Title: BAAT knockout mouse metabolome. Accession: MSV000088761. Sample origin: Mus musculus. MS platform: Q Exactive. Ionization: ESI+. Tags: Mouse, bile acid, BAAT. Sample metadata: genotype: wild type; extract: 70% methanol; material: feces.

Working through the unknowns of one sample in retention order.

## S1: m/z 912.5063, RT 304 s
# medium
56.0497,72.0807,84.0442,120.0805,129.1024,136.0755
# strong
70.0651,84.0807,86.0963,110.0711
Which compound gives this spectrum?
By mass alone: 136.0755 C8H10NO+, 129.1024 C6H13N2O+, 120.0805 C8H10N+, 110.0711 C5H8N3+, 86.0963 C5H12N+, 84.0807 C5H10N+, 84.0442 C4H6NO+, 72.0807 C4H10N+, 70.0651 C4H8N+, 56.0497 C3H6N+.

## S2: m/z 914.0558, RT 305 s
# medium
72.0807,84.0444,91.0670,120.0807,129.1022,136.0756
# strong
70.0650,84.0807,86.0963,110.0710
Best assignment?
By mass alone: 136.0756 C8H10NO+, 129.1022 C6H13N2O+, 120.0807 C8H10N+, 110.0710 C5H8N3+, 86.0963 C5H12N+, 84.0807 C5H10N+, 84.0444 C4H6NO+, 72.0807 C4H10N+, 70.0650 C4H8N+.

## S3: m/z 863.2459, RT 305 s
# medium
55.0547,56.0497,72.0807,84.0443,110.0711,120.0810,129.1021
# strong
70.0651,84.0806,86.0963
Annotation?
By mass alone: 129.1021 C6H13N2O+, 120.0810 C8H10N+, 110.0711 C5H8N3+, 86.0963 C5H12N+, 84.0806 C5H10N+, 84.0443 C4H6NO+, 72.0807 C4H10N+, 70.0651 C4H8N+, 56.0497 C3H6N+, 55.0547 C4H7+.

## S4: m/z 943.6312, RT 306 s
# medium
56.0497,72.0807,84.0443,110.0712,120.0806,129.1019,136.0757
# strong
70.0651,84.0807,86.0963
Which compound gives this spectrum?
By mass alone: 136.0757 C8H10NO+, 129.1019 C6H13N2O+, 120.0806 C8H10N+, 110.0712 C5H8N3+, 86.0963 C5H12N+, 84.0807 C5H10N+, 84.0443 C4H6NO+, 72.0807 C4H10N+, 70.0651 C4H8N+, 56.0497 C3H6N+.

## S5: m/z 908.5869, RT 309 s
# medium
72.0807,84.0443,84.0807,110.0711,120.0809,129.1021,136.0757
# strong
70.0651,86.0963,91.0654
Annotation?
By mass alone: 136.0757 C8H10NO+, 129.1021 C6H13N2O+, 120.0809 C8H10N+, 110.0711 C5H8N3+, 86.0963 C5H12N+, 84.0807 C5H10N+, 84.0443 C4H6NO+, 72.0807 C4H10N+, 70.0651 C4H8N+.

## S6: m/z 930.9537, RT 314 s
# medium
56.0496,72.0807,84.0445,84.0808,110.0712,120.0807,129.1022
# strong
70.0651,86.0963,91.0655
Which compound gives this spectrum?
By mass alone: 129.1022 C6H13N2O+, 120.0807 C8H10N+, 110.0712 C5H8N3+, 86.0963 C5H12N+, 84.0808 C5H10N+, 84.0445 C4H6NO+, 72.0807 C4H10N+, 70.0651 C4H8N+, 56.0496 C3H6N+.

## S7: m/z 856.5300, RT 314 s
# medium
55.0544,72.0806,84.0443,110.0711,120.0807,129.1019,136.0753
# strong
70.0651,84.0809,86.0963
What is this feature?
By mass alone: 136.0753 C8H10NO+, 129.1019 C6H13N2O+, 120.0807 C8H10N+, 110.0711 C5H8N3+, 86.0963 C5H12N+, 84.0809 C5H10N+, 84.0443 C4H6NO+, 72.0806 C4H10N+, 70.0651 C4H8N+, 55.0544 C4H7+.

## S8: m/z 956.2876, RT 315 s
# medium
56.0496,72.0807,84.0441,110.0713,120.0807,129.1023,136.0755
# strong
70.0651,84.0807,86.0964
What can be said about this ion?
By mass alone: 136.0755 C8H10NO+, 129.1023 C6H13N2O+, 120.0807 C8H10N+, 110.0713 C5H8N3+, 86.0964 C5H12N+, 84.0807 C5H10N+, 84.0441 C4H6NO+, 72.0807 C4H10N+, 70.0651 C4H8N+, 56.0496 C3H6N+.

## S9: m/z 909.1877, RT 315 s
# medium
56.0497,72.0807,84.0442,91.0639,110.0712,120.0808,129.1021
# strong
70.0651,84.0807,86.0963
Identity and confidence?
By mass alone: 129.1021 C6H13N2O+, 120.0808 C8H10N+, 110.0712 C5H8N3+, 86.0963 C5H12N+, 84.0807 C5H10N+, 84.0442 C4H6NO+, 72.0807 C4H10N+, 70.0651 C4H8N+, 56.0497 C3H6N+.

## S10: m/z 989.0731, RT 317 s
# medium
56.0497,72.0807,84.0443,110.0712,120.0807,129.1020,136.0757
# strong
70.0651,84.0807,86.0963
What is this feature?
By mass alone: 136.0757 C8H10NO+, 129.1020 C6H13N2O+, 120.0807 C8H10N+, 110.0712 C5H8N3+, 86.0963 C5H12N+, 84.0807 C5H10N+, 84.0443 C4H6NO+, 72.0807 C4H10N+, 70.0651 C4H8N+, 56.0497 C3H6N+.

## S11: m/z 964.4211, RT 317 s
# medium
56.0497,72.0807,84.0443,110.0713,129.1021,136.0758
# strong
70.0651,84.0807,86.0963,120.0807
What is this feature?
By mass alone: 136.0758 C8H10NO+, 129.1021 C6H13N2O+, 120.0807 C8H10N+, 110.0713 C5H8N3+, 86.0963 C5H12N+, 84.0807 C5H10N+, 84.0443 C4H6NO+, 72.0807 C4H10N+, 70.0651 C4H8N+, 56.0497 C3H6N+.

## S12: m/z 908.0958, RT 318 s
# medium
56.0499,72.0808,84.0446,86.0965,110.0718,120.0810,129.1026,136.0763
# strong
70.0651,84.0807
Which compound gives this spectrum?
By mass alone: 129.1026 C6H13N2O+, 120.0810 C8H10N+, 86.0965 C5H12N+, 84.0807 C5H10N+, 84.0446 C4H6NO+, 72.0808 C4H10N+, 70.0651 C4H8N+, 56.0499 C3H6N+.

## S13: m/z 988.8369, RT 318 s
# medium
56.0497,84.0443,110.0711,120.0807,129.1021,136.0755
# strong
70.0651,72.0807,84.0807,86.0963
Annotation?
By mass alone: 136.0755 C8H10NO+, 129.1021 C6H13N2O+, 120.0807 C8H10N+, 110.0711 C5H8N3+, 86.0963 C5H12N+, 84.0807 C5H10N+, 84.0443 C4H6NO+, 72.0807 C4H10N+, 70.0651 C4H8N+, 56.0497 C3H6N+.

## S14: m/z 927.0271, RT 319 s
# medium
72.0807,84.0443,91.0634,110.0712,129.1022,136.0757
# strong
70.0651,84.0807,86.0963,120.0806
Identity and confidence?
By mass alone: 136.0757 C8H10NO+, 129.1022 C6H13N2O+, 120.0806 C8H10N+, 110.0712 C5H8N3+, 86.0963 C5H12N+, 84.0807 C5H10N+, 84.0443 C4H6NO+, 72.0807 C4H10N+, 70.0651 C4H8N+.

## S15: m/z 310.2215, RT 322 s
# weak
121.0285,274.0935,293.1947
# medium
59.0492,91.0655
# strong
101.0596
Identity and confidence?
Likely formula C14H28O6 ([M+NH4]+, ion C14H32NO6+). A better scan would help confirm this.
Peaks: 293.1947 = C14H29O6+ | 121.0285 = C7H5O2+ | 101.0596 = C5H9O2+ | 59.0492 = C3H7O+

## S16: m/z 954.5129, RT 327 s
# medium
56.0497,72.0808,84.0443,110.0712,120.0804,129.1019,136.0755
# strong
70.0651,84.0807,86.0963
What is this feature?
By mass alone: 136.0755 C8H10NO+, 129.1019 C6H13N2O+, 120.0804 C8H10N+, 110.0712 C5H8N3+, 86.0963 C5H12N+, 84.0807 C5H10N+, 84.0443 C4H6NO+, 72.0808 C4H10N+, 70.0651 C4H8N+, 56.0497 C3H6N+.

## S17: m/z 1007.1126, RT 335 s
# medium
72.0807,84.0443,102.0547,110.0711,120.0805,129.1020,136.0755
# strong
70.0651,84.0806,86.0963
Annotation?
By mass alone: 136.0755 C8H10NO+, 129.1020 C6H13N2O+, 120.0805 C8H10N+, 110.0711 C5H8N3+, 102.0547 C4H8NO2+, 86.0963 C5H12N+, 84.0806 C5H10N+, 84.0443 C4H6NO+, 72.0807 C4H10N+, 70.0651 C4H8N+.

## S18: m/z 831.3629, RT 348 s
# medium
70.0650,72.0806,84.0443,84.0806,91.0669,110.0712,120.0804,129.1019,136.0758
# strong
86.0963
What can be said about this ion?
By mass alone: 136.0758 C8H10NO+, 129.1019 C6H13N2O+, 120.0804 C8H10N+, 110.0712 C5H8N3+, 86.0963 C5H12N+, 84.0806 C5H10N+, 84.0443 C4H6NO+, 72.0806 C4H10N+, 70.0650 C4H8N+.

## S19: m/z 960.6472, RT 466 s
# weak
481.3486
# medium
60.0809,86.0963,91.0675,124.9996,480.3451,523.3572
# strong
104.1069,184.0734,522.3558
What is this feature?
By mass alone: 104.1069 C5H14NO+, 86.0963 C5H12N+, 60.0809 C3H10N+.
